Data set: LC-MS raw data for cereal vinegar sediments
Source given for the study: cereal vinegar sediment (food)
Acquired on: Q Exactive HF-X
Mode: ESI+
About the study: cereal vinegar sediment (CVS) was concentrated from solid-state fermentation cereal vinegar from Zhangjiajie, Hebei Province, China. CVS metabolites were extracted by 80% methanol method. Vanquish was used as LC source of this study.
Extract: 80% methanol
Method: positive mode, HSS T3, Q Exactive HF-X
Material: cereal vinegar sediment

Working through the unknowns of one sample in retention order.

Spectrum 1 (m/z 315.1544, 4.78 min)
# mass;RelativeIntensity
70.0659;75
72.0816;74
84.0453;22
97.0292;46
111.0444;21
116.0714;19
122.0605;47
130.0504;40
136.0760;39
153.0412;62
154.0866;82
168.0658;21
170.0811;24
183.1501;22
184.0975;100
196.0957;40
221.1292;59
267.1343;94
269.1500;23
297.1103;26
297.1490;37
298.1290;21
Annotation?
Precursor loses NH3 to 298.1290, CH2O2 to 269.1500. Ranked ion formulas (unconfirmed): C14H23N2O6+ 0.88. If right, neutral C14H22N2O6, [M+H]+. If C14H23N2O6+: peaks explained: 298.1290 C14H20NO6+, 269.1500 C13H21N2O4+, 267.1343 C13H19N2O4+, 221.1292 C12H17N2O2+, 184.0975 C9H14NO3+, 183.1501 C10H19N2O+, 170.0811 C8H12NO3+, 168.0658 C8H10NO3+, 154.0866 C8H12NO2+, 136.0760 C8H10NO+, 130.0504 C5H8NO3+, 122.0605 C7H8NO+, 116.0714 C5H10NO2+, 111.0444 C6H7O2+, 97.0292 C5H5O2+, 84.0453 C4H6NO+, 72.0816 C4H10N+, 70.0659 C4H8N+.

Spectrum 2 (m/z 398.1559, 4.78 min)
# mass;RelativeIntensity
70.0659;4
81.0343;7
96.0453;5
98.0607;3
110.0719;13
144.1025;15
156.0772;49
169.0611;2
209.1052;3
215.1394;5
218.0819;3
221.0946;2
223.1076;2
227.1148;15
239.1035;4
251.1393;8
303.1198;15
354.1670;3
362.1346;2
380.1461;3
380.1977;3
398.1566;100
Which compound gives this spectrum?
Small ions: 156.0772 C6H10N3O2+, 144.1025 C7H14NO2+, 110.0719 C5H8N3+, 98.0607 C5H8NO+, 96.0453 C5H6NO+, 81.0343 C5H5O+, 70.0659 C4H8N+. Often a marker: 110.0719 (histidine immonium); isomers are possible.

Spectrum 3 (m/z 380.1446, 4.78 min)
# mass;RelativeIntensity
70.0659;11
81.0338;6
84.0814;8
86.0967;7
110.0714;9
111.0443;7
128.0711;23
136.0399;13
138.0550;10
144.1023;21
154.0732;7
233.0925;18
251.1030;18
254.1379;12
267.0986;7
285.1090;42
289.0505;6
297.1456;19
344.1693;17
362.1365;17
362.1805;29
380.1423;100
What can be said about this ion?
Precursor loses H2O to 362.1365, HCl to 344.1693, C5H7NO3 to 251.1030. Small ions: 144.1023 C7H14NO2+, 138.0550 C7H8NO2+, 128.0711 C6H10NO2+, 111.0443 C6H7O2+, 110.0714 C5H8N3+, 86.0967 C5H12N+, 84.0814 C5H10N+, 81.0338 C5H5O+, 70.0659 C4H8N+. Often a marker: 110.0714 (histidine immonium), 86.0967 (leucine or isoleucine immonium), 84.0814 (lysine or pipecolate immonium); isomers are possible.

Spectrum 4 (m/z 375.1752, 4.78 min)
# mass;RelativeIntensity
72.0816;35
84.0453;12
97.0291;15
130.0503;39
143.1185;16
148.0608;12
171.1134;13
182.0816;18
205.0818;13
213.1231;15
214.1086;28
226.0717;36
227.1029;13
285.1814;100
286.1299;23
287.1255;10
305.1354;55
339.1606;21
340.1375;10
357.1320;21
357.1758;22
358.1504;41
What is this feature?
Precursor loses NH3 to 358.1504, C6H10O5 to 213.1231. Ranked ion formulas (unconfirmed): C16H27N2O8+ 0.77; C15H24N6NaO4+ 0.16. If C16H27N2O8+: fragment formulas: 358.1504 C16H24NO8+, 305.1354 C12H21N2O7+, 287.1255 C12H19N2O6+, 286.1299 C13H20NO6+, 285.1814 C14H25N2O4+, 227.1029 C10H15N2O4+, 226.0717 C10H12NO5+, 214.1086 C10H16NO4+, 205.0818 C7H13N2O5+, 182.0816 C9H12NO3+, 171.1134 C8H15N2O2+, 148.0608 C5H10NO4+, 143.1185 C7H15N2O+, 130.0503 C5H8NO3+, 97.0291 C5H5O2+, 84.0453 C4H6NO+, 72.0816 C4H10N+.

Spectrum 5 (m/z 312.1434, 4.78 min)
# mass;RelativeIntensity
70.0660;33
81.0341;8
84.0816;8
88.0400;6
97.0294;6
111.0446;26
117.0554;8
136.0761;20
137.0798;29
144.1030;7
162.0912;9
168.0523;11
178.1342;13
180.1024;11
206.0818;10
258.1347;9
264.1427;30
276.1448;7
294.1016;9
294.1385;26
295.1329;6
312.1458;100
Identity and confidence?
Precursor loses C5H8O4 to 180.1024. Small ions: 144.1030 C7H14NO2+, 136.0761 C8H10NO+, 117.0554 C5H9O3+, 111.0446 C6H7O2+, 88.0400 C3H6NO2+, 84.0816 C5H10N+, 81.0341 C5H5O+. Often a marker: 136.0761 (tyrosine immonium), 84.0816 (lysine or pipecolate immonium); isomers are possible.

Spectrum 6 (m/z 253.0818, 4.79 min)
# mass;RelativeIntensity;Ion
69.0343;7;C4H5O+
70.0659;4;C4H8N+
84.0451;7;C4H6NO+
86.0973;4;
96.0452;3;
110.0719;14;
111.0444;3;
112.0398;4;C5H6NO2+
116.0712;4;
124.0398;92;C6H6NO2+
129.0550;5;C6H9O3+
130.0503;58;C5H8NO3+
142.0504;3;
156.0772;4;
165.0549;6;C9H9O3+ loss of C2H4N2O2
194.0815;4;C10H12NO3+ loss of CHNO2
207.1120;5;
208.0975;20;
217.0693;4;
235.0797;10;
235.1182;10;
253.0826;100;C11H13N2O5+ precursor
Annotation?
Tentative composition C11H13N2O5+.

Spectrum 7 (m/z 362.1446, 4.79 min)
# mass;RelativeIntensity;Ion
70.0659;9;C4H8N+
72.0815;5;C4H10N+
73.0292;6;C3H5O2+
86.0972;5;C5H12N+
97.0294;5;C5H5O2+
111.0447;6;C6H7O2+
123.0923;4;
144.1021;4;C7H14NO2+
166.0866;9;C9H12NO2+
178.0869;13;C10H12NO2+
182.0816;19;C9H12NO3+
183.1133;21;
194.0815;14;C10H12NO3+
196.0974;16;C10H14NO3+
201.1239;18;
212.0924;100;C10H14NO4+
230.1031;80;C10H16NO5+
274.1407;17;
344.1293;8;
344.1731;5;
345.1671;5;
362.1419;30;C15H24NO9+ precursor
Annotation?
Ion C15H24NO9+, likely [M+H]+ of C15H23NO9; structure open.

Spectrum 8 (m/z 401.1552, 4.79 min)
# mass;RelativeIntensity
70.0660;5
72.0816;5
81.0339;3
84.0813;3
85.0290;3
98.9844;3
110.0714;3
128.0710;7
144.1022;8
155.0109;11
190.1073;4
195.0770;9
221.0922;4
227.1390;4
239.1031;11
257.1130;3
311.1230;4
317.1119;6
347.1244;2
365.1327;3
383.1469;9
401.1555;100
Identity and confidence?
Precursor loses H2O to 383.1469, 3 H2O to 347.1244, C6H10O5 to 239.1031, C6H12O6 to 221.0922. Small ions: 144.1022 C7H14NO2+, 128.0710 C6H10NO2+, 110.0714 C5H8N3+, 85.0290 C4H5O2+, 84.0813 C5H10N+, 81.0339 C5H5O+, 72.0816 C4H10N+. Often a marker: 110.0714 (histidine immonium), 84.0813 (lysine or pipecolate immonium); isomers are possible.

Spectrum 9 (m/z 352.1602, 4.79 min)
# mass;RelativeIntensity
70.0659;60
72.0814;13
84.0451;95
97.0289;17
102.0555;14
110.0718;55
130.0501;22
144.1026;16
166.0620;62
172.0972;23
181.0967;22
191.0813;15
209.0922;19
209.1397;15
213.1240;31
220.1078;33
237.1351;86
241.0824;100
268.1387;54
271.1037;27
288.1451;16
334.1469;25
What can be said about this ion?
Precursor loses CH2O2 + H2O to 288.1451, C6H12O6 to 172.0972. Small ions: 172.0972 C8H14NO3+, 144.1026 C7H14NO2+, 130.0501 C5H8NO3+, 110.0718 C5H8N3+, 102.0555 C4H8NO2+, 97.0289 C5H5O2+, 84.0451 C4H6NO+, 72.0814 C4H10N+, 70.0659 C4H8N+. Often a marker: 110.0718 (histidine immonium), 84.0451 (glutamate or glutamine fragment), 70.0659 (proline immonium); isomers are possible.

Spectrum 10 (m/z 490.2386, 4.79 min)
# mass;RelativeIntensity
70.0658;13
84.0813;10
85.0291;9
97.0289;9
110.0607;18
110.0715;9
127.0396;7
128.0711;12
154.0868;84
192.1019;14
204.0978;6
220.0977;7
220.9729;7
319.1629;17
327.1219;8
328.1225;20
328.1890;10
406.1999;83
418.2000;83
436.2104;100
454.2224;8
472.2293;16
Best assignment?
Precursor loses H2O to 472.2293. Ranked ion formulas (unconfirmed): C21H36N3O10+ 0.55. If right, neutral C21H35N3O10, [M+H]+. If C21H36N3O10+: peaks explained: 436.2104 C21H30N3O7+, 418.2000 C21H28N3O6+, 406.1999 C20H28N3O6+, 328.1890 C15H26N3O5+, 220.0977 C12H14NO3+, 204.0978 C7H14N3O4+, 192.1019 C11H14NO2+, 154.0868 C8H12NO2+, 128.0711 C6H10NO2+, 127.0396 C6H7O3+, 110.0715 C5H8N3+, 110.0607 C6H8NO+, 97.0289 C5H5O2+, 85.0291 C4H5O2+, 84.0813 C5H10N+, 70.0658 C4H8N+.

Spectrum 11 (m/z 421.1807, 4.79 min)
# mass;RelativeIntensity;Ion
57.0343;7;C3H5O+
70.0659;7;C4H8N+
72.0814;7;C4H10N+
73.0291;17;C3H5O2+
84.0451;6;C4H6NO+
84.0815;7;C5H10N+
85.0290;16;C4H5O2+
97.0291;15;C5H5O2+
108.0452;15;C6H6NO+
110.0717;10;
115.0395;9;C5H7O3+
126.0556;72;C6H8NO2+
127.0395;8;C6H7O3+
127.0591;33;
130.0866;8;C6H12NO2+
241.1190;11;C11H17N2O4+
259.1294;100;C11H19N2O5+
271.1296;7;C12H19N2O5+
289.1412;9;C12H21N2O6+
338.1714;8;
403.1742;9;
421.1868;17;C17H29N2O10+ precursor
What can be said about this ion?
Ion C17H29N2O10+, likely [M+H]+ of C17H28N2O10; structure open.

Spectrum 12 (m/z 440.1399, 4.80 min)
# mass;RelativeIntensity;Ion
70.0658;7;C4H8N+
85.0290;8;C4H5O2+
97.0291;10;C5H5O2+
110.0717;9;C5H8N3+
144.1023;21;C7H14NO2+
152.0571;23;C5H6N5O+
190.1072;12;
258.1343;11;
259.1379;7;
260.1394;6;
276.1442;7;
277.1494;7;
278.1505;11;C14H20N3O3+
279.1348;7;C14H19N2O4+
296.0998;100;
304.0824;11;C15H14NO6+
308.1243;10;
314.0882;7;C13H16NO8+
314.1293;8;
332.1026;21;C16H16N2O6+•
350.1105;7;C14H16N5O6+ loss of C3H6O3
422.1020;19;
Annotation?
Tentative composition C17H22N5O9+.

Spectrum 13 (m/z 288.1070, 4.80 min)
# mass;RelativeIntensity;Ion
70.0660;35;C4H8N+
72.0816;27;C4H10N+
86.0972;17;C5H12N+
88.0402;17;C3H6NO2+
97.0291;27;C5H5O2+
100.0763;14;C5H10NO+
116.0712;100;C5H10NO2+
126.0555;52;C6H8NO2+
127.0395;24;C6H7O3+
136.0761;47;C8H10NO+
144.0661;53;C6H10NO3+
145.0977;27;
157.0079;19;
173.0925;18;
175.0184;25;
193.0291;24;
242.0602;75;
242.1024;18;C11H16NO5+ loss of CH2O2
252.0859;41;
270.0943;23;
270.1411;21;
288.1100;90;C12H18NO7+ precursor
Annotation?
Tentative composition C12H18NO7+. This scan alone may not settle the call.

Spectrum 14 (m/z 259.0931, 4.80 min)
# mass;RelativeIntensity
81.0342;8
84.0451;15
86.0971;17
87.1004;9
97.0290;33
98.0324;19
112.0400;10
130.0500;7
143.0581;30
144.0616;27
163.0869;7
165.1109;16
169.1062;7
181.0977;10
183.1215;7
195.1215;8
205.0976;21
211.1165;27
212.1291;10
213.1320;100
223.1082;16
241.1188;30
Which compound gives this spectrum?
Small ions: 130.0500 C5H8NO3+, 112.0400 C5H6NO2+, 97.0290 C5H5O2+, 86.0971 C5H12N+, 84.0451 C4H6NO+, 81.0342 C5H5O+. Often a marker: 86.0971 (leucine or isoleucine immonium), 84.0451 (glutamate or glutamine fragment); isomers are possible.

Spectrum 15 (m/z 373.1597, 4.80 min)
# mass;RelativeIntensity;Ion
70.0660;30;C4H8N+
81.0343;11;C5H5O+
84.0452;13;C4H6NO+
86.0972;14;C5H12N+
96.0451;18;C5H6NO+
102.0557;11;C4H8NO2+
134.0453;14;C4H8NO4+
161.0603;23;C10H9O2+
164.1075;100;C10H14NO+
168.1028;12;C9H14NO2+
194.1181;20;C11H16NO2+
196.1338;34;C11H18NO2+
202.0713;21;C8H12NO5+
212.0563;25;C9H10NO5+
212.1287;45;C11H18NO3+
245.1140;27;C10H17N2O5+
260.0770;14;C10H14NO7+
307.1303;12;C15H19N2O5+ loss of CH6O3
325.1406;83;C15H21N2O6+ loss of CH4O2
337.1435;10;
355.1547;26;
373.1628;66;C16H25N2O8+ precursor
Identity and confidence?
Tentative composition C16H25N2O8+.
